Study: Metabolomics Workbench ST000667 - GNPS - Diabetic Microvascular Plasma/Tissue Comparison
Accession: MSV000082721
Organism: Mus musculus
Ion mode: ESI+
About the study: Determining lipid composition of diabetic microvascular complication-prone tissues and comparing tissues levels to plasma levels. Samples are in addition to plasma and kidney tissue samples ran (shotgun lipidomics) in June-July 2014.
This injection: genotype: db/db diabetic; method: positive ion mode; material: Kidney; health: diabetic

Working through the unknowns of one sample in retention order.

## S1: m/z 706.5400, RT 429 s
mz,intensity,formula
131.0851,2,C10H11+
133.0997,3,
171.1155,4,
173.1318,3,C13H17+
185.1317,2,C14H17+
203.1784,3,C15H23+
287.2365,4,C20H31O+
293.2309,5,C15H33O5+
311.2479,3,
313.2693,3,
339.2906,10,C21H39O3+
340.2881,3,
341.3113,2,
342.2963,5,
343.3036,2,
361.2736,25,C23H37O3+
363.2933,2,
364.2573,3,
366.2711,4,
385.2710,25,
561.5007,3,C40H65O+
564.5363,5,
565.5297,7,
565.5486,3,
565.5869,2,
671.4996,21,C45H67O4+ (loss of H2O + NH3)
689.5128,18,C45H69O5+ (loss of NH3)
706.5405,100,precursor
Annotation: Best ion formula, uncertain: C45H72NO5+. Likely class: Glycerolipids.

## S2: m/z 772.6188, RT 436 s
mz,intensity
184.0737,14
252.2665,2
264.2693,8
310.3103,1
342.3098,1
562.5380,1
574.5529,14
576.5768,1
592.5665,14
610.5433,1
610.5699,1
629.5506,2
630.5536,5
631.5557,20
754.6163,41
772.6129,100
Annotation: No formula scored well. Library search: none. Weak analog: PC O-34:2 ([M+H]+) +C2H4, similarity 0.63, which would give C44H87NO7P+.

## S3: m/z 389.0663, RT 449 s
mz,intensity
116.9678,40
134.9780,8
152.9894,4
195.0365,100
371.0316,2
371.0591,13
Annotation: The ion at 195.0365 would be the monomer if this is a proton-bound dimer. Ranked ion formulas (unconfirmed): C13H18N4O6PS+, score 0.32. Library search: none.

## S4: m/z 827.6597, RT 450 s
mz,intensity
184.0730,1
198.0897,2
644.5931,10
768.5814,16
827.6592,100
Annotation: Best ion formula, uncertain: C45H93N2NaO7P+.

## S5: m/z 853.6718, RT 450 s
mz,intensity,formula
184.0737,1,
670.6097,11,
771.6016,1,
794.5984,18,C44H86NNaO7P+ (loss of C3H9N)
795.5884,1,
853.6744,100,precursor
Annotation: Probably SM 42:1;O3, C47H95N2O7P, as [M+Na]+.

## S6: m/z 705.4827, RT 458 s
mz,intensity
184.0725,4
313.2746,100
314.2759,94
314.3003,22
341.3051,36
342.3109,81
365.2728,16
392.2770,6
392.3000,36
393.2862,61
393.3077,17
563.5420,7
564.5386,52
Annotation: Composition C43H70KO5+; not identified further. Another ion of the same compound would help confirm this.

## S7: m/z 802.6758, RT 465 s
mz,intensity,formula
264.2685,3,
282.2798,3,
300.2888,3,
604.5963,8,
622.6099,48,C40H80NO3+
640.6212,100,C40H82NO4+
784.6534,19,
802.6723,61,precursor
Annotation: Probably HexCer 40:0;O3, C46H91NO9, as [M+H]+.

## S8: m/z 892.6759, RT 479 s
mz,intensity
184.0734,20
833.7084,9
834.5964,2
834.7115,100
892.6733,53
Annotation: Best ion formula, uncertain: C52H95NO8P+. Much of the strong signal is not assigned to this ion.
